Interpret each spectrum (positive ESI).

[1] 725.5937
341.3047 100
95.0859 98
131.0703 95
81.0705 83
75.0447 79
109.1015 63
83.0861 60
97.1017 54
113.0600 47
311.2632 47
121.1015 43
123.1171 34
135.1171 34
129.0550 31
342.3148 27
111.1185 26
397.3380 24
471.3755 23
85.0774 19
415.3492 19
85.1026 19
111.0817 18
Small ions: 135.1171 C10H15+, 129.0550 C6H9O3+, 123.1171 C9H15+, 121.1015 C9H13+, 113.0600 C6H9O2+, 109.1015 C8H13+, 97.1017 C7H13+, 95.0859 C7H11+, 83.0861 C6H11+, 81.0705 C6H9+, 75.0447 C3H7O2+. tR 5.9 min.

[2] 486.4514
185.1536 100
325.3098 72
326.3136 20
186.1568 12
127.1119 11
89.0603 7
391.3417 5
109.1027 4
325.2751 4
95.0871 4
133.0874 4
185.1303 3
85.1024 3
Best ion formula, uncertain: C29H60NO4+. Estimated probability 0.89. tR 6.1 min.
Candidates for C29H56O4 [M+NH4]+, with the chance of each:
- 3-octadecanoyloxyundecanoic acid, CCCCCCCCCCCCCCCCCC(=O)OC(CCCCCCCC)CC(=O)O, p=0.13
- 7-octadecanoyloxyundecanoic acid, CCCCCCCCCCCCCCCCCC(=O)OC(CCCC)CCCCCC(=O)O, p=0.04
- (3-dodecanoyloxy-2,2-dimethylpropyl) dodecanoate, CCCCCCCCCCCC(=O)OCC(C)(C)COC(=O)CCCCCCCCCCC, p=0.04
- not listed, p=0.79
Assigned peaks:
- 127.1119: C8H15O+
- 185.1536: C11H21O2+

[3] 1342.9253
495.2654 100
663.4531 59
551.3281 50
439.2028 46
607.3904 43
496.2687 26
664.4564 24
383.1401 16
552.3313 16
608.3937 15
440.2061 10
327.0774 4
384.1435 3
Ion formula C84H130NO8P2+; adduct and structure open. Another ion of the same compound would help confirm this. Some main peaks are unassigned, so the spectrum may be mixed. tR 6.1 min.

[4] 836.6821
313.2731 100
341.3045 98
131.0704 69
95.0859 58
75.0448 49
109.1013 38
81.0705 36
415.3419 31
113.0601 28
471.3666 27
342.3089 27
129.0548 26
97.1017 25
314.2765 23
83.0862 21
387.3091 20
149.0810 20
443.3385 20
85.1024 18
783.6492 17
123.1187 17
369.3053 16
Small ions: 129.0548 C6H9O3+, 113.0601 C6H9O2+, 109.1013 C8H13+, 97.1017 C7H13+, 95.0859 C7H11+, 83.0862 C6H11+, 81.0705 C6H9+, 75.0448 C3H7O2+. tR 6.1 min.

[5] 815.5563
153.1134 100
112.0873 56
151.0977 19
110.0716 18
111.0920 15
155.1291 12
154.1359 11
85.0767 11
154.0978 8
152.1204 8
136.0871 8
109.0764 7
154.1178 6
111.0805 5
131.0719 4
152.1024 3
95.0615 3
Small ions: 154.0978 C7H12N3O+, 136.0871 C7H10N3+, 112.0873 C5H10N3+, 111.0920 C6H11N2+, 110.0716 C5H8N3+, 109.0764 C6H9N2+, 85.0767 C4H9N2+. Possible markers: 110.0716 (histidine immonium). tR 6.2 min.

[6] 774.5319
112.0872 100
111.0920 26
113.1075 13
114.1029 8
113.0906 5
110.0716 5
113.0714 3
Small ions: 114.1029 C5H12N3+, 113.1075 C6H13N2+, 112.0872 C5H10N3+, 111.0920 C6H11N2+, 110.0716 C5H8N3+. tR 6.2 min.

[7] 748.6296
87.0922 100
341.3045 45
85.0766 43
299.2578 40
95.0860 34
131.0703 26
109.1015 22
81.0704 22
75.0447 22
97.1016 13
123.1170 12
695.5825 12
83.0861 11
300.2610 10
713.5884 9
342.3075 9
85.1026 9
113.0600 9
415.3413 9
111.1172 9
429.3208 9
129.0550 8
Small ions: 129.0550 C6H9O3+, 123.1170 C9H15+, 113.0600 C6H9O2+, 111.1172 C8H15+, 109.1015 C8H13+, 97.1016 C7H13+, 95.0860 C7H11+, 87.0922 C4H11N2+, 85.0766 C4H9N2+, 83.0861 C6H11+, 81.0704 C6H9+, 75.0447 C3H7O2+. tR 6.3 min.

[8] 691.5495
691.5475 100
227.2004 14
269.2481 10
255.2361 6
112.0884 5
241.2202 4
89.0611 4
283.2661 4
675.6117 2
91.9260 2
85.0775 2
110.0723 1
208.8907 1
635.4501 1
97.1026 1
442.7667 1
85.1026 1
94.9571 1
Ion formula C40H76NaO7+; adduct and structure open. Another ion of the same compound would help confirm this. tR 6.4 min.

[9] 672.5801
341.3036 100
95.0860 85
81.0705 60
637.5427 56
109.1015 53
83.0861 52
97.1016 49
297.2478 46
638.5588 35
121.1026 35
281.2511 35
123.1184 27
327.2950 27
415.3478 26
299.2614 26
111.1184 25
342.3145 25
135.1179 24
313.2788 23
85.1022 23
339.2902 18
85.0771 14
Small ions: 135.1179 C10H15+, 109.1015 C8H13+, 97.1016 C7H13+, 95.0860 C7H11+, 83.0861 C6H11+, 81.0705 C6H9+. tR 6.4 min.

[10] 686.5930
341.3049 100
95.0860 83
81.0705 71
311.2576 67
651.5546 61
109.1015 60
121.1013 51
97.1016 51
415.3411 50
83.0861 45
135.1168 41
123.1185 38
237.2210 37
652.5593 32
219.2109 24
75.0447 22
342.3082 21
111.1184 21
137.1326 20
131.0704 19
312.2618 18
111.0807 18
Ion formula C40H80NO7+; adduct and structure open. Likely class: Glycerolipids. Estimated probability 0.99. tR 6.5 min.
Assigned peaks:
- 75.0447: C3H7O2+
- 81.0705: C6H9+
- 83.0861: C6H11+
- 95.0860: C7H11+
- 97.1016: C7H13+
- 109.1015: C8H13+
- 111.0807: C7H11O+
- 121.1013: C9H13+
- 131.0704: C6H11O3+
- 135.1168: C10H15+
- 137.1326: C10H17+
- 219.2109: C16H27+

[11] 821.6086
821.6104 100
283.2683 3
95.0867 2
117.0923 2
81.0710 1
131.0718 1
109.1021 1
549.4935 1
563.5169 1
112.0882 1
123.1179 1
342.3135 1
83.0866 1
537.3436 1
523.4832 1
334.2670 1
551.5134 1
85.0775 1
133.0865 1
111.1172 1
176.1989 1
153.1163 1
Small ions: 133.0865 C6H13O3+, 123.1179 C9H15+, 111.1172 C8H15+, 109.1021 C8H13+. Possible markers: 133.0865 (polyethylene glycol unit). tR 6.5 min.

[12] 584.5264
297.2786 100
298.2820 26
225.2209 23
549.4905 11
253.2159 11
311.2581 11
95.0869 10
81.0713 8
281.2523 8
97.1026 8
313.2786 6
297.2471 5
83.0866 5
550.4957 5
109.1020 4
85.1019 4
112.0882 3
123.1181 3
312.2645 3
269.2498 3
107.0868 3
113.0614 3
Best ion formula, uncertain: C35H70NO5+. The call may need more than this one scan. tR 6.6 min.

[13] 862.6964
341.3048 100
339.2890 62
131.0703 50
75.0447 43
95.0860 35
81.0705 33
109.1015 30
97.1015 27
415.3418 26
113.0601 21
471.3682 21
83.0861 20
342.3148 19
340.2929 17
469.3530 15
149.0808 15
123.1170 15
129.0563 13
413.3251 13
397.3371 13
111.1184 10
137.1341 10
Small ions: 123.1170 C9H15+, 113.0601 C6H9O2+, 109.1015 C8H13+, 97.1015 C7H13+, 95.0860 C7H11+, 83.0861 C6H11+, 81.0705 C6H9+, 75.0447 C3H7O2+. tR 6.6 min.

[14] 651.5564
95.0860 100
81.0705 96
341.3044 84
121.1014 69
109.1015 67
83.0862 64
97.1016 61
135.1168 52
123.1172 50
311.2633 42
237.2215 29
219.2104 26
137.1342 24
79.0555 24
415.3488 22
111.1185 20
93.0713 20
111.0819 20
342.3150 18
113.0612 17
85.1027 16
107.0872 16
Best ion formula, uncertain: C40H75O6+. tR 6.7 min.
Assigned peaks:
- 79.0555: C6H7+
- 81.0705: C6H9+
- 83.0862: C6H11+
- 93.0713: C7H9+
- 95.0860: C7H11+
- 97.1016: C7H13+
- 109.1015: C8H13+
- 111.0819: C7H11O+
- 121.1014: C9H13+
- 123.1172: C9H15+
- 135.1168: C10H15+
- 237.2215: C16H29O+

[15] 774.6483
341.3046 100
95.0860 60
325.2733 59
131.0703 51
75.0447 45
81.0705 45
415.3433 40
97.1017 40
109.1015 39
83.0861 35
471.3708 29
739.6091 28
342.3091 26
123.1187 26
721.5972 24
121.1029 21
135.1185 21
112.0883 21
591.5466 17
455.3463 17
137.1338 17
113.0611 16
Small ions: 109.1015 C8H13+, 97.1017 C7H13+, 95.0860 C7H11+, 83.0861 C6H11+, 81.0705 C6H9+, 75.0447 C3H7O2+. tR 6.7 min.

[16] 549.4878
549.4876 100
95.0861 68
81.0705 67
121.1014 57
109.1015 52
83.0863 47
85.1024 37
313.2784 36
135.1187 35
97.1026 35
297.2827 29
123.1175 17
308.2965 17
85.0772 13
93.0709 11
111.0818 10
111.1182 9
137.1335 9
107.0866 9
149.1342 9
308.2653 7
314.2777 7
Likely formula C35H66O5 ([M+H-H2O]+, ion C35H65O4+). Estimated probability 0.90. tR 6.7 min.
Assigned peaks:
- 81.0705: C6H9+
- 83.0863: C6H11+
- 85.1024: C6H13+
- 93.0709: C7H9+
- 95.0861: C7H11+
- 107.0866: C8H11+
- 109.1015: C8H13+
- 111.0818: C7H11O+
- 111.1182: C8H15+
- 121.1014: C9H13+
- 123.1175: C9H15+
- 137.1335: C10H17+
- 549.4876: precursor

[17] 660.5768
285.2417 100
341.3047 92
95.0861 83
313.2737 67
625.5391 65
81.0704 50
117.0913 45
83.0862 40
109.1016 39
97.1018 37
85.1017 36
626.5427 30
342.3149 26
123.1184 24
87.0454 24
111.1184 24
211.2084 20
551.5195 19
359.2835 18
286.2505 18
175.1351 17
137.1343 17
Likely formula C38H74O7 ([M+NH4]+, ion C38H78NO7+). tR 6.7 min.

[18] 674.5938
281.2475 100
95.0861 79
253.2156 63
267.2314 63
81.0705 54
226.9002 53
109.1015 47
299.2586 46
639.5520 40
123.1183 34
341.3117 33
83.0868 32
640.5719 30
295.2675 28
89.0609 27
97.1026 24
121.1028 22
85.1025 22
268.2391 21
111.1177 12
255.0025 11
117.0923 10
Best ion formula, uncertain: C39H80NO7+. tR 6.7 min.

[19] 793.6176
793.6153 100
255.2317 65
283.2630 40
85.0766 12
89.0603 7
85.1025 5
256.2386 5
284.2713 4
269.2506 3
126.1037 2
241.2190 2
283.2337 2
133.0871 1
Ion formula C45H86NaO9+; adduct and structure open. Another ion of the same compound would help confirm this. tR 6.7 min.

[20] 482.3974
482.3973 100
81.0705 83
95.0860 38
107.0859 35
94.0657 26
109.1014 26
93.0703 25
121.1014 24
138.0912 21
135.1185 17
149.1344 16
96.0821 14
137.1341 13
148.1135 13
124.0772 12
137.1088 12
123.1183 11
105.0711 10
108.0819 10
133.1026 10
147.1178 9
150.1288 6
Tentative formulas, best first: C32H52NO2+ (50% of fragment height). Small ions: 150.1288 C10H16N+, 147.1178 C11H15+, 121.1014 C9H13+, 109.1014 C8H13+, 107.0859 C8H11+, 95.0860 C7H11+, 94.0657 C6H8N+, 93.0703 C7H9+, 81.0705 C6H9+. tR 6.8 min.

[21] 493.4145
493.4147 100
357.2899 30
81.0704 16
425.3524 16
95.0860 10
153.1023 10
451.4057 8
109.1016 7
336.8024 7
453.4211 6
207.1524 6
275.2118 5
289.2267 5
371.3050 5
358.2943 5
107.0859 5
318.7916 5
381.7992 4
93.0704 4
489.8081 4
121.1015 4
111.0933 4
Mass differences fit C2H2O to 451.4057, C5H8 to 425.3524. Small ions: 121.1015 C9H13+, 109.1016 C8H13+, 107.0859 C8H11+, 95.0860 C7H11+, 93.0704 C7H9+, 81.0704 C6H9+. tR 6.9 min.

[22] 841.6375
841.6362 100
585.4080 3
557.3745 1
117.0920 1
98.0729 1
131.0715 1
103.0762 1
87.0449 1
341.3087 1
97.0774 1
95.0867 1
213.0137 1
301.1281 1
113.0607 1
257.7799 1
Small ions: 117.0920 C6H13O2+, 113.0607 C6H9O2+, 103.0762 C5H11O2+, 87.0449 C4H7O2+. tR 6.9 min.

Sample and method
Source: Homo sapiens
MS platform: Q Exactive
Preparation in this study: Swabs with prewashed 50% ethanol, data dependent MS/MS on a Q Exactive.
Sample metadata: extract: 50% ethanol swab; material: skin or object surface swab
Study: MS Group 4 Person 4.1 through 4.4
